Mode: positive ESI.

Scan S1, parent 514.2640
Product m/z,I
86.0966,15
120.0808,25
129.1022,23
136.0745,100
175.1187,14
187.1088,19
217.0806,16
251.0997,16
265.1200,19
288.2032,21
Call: Small ions: 129.1022 C6H13N2O+, 120.0808 C8H10N+, 86.0966 C5H12N+. No formula scored well. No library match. Elutes at 3.4 min.

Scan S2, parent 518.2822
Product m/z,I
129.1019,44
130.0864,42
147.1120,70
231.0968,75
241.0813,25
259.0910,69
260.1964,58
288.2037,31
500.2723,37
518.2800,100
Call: Tentative composition C22H40N5O9+. (p = 0.72). Elutes at 0.4 min.
Assigned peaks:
- 518.2800: C22H40N5O9+ precursor
- 260.1964: C12H26N3O3+
- 259.0910: C10H15N2O6+
- 241.0813: C10H13N2O5+
- 231.0968: C9H15N2O5+
- 147.1120: C6H15N2O2+
- 130.0864: C6H12NO2+
- 129.1019: C6H13N2O+
Candidates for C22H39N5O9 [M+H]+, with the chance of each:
- CC(C)CC(NC(=O)C(CCC(=O)O)NC(=O)C(N)CCC(=O)O)C(=O)NC(CCCCN)C(=O)O (in silico) (4%)
- CCC(C)C(NC(=O)C(CCC(=O)O)NC(=O)C(N)CCC(=O)O)C(=O)NC(CCCCN)C(=O)O (in silico) (3%)
- CCC(C)C(NC(=O)C(N)CCC(=O)NC(CCC(=O)O)C(=O)O)C(=O)NC(CCCCN)C(=O)O (in silico) (3%)
- not listed (90%)

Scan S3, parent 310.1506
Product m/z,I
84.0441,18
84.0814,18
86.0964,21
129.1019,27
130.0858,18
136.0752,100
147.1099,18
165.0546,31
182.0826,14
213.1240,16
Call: Tentative composition C13H20N5O4+. The call may need more than this one scan. (p = 0.68). Elutes at 0.4 min.
Assigned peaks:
- 182.0826: C12H10N2+•
- 165.0546: C9H9O3+
- 136.0752: C8H10NO+
- 130.0858: C6H12NO2+
- 129.1019: C6H13N2O+
- 86.0964: C5H12N+
- 84.0814: C5H10N+
- 84.0441: C4H6NO+

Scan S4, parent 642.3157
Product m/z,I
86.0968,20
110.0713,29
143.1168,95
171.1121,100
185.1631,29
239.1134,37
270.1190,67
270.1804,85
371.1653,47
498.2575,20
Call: Small ions: 171.1121 C8H15N2O2+, 86.0968 C5H12N+. No formula scored well. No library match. Elutes at 3.5 min.

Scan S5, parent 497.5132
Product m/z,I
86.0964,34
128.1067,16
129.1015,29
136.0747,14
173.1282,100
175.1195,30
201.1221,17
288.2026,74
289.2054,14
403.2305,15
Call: Small ions: 128.1067 C7H14NO+, 86.0964 C5H12N+. No formula scored well. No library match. Elutes at 3.5 min.

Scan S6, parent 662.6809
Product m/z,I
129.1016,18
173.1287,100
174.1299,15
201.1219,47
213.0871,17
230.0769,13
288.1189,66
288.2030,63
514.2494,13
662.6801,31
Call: Small ions: 129.1016 C6H13N2O+. No formula scored well. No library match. Elutes at 3.5 min.

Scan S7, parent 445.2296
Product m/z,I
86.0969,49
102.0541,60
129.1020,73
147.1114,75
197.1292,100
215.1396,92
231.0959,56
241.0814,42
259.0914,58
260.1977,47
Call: Small ions: 129.1020 C6H13N2O+, 102.0541 C4H8NO2+. No formula scored well. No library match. Elutes at 3.2 min.

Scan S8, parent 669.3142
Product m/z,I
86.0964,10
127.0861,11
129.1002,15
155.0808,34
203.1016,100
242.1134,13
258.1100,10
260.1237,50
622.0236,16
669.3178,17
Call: Small ions: 155.0808 C7H11N2O2+, 127.0861 C6H11N2O+, 86.0964 C5H12N+. No formula scored well. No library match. Elutes at 2.8 min.

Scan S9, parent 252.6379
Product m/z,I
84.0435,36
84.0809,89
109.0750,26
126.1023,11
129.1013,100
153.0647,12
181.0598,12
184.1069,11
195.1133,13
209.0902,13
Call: No formula scored well. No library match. Elutes at 0.6 min.

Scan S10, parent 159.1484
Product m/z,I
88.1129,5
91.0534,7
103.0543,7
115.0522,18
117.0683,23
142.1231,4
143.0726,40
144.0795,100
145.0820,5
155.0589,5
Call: No formula scored well. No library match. Elutes at 1.2 min.

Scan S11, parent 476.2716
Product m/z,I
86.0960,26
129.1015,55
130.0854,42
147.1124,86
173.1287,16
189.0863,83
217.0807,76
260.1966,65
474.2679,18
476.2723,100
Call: Ion C20H38N5O8+, likely [M+H]+ of C20H37N5O8; structure open. Likely class: Polypeptides. (p = 0.79). Elutes at 0.3 min.
Assigned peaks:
- 260.1966: C12H26N3O3+
- 217.0807: C8H13N2O5+
- 189.0863: C7H13N2O4+
- 173.1287: C8H17N2O2+
- 147.1124: C6H15N2O2+
- 130.0854: C6H12NO2+
- 129.1015: C6H13N2O+
- 86.0960: C5H12N+

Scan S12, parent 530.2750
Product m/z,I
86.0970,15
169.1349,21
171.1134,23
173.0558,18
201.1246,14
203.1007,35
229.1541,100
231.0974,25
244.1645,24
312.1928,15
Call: No formula scored well. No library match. Elutes at 3.1 min.

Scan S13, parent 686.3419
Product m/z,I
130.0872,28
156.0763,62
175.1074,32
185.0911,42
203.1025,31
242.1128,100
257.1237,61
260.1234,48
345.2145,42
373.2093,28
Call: Small ions: 156.0763 C6H10N3O2+. No formula scored well. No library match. Elutes at 3.6 min.

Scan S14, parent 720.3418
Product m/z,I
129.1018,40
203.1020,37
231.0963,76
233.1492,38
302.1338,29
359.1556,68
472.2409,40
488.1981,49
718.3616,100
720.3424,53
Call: Small ions: 129.1018 C6H13N2O+. No formula scored well. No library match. Elutes at 2.8 min.

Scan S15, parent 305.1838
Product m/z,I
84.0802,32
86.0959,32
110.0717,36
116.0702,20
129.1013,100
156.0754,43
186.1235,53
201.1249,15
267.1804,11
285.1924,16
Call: Small ions: 116.0702 C5H10NO2+, 86.0959 C5H12N+, 84.0802 C5H10N+. No formula scored well. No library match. Elutes at 3.2 min.

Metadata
Source given for the study: food metagenome
Mass spectrometer: maXis
Extract: ethanol
Material: food and beverage
Method: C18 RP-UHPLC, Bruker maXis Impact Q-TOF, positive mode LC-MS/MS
Dataset: Global Foodomics dataset 3500
Tags: food
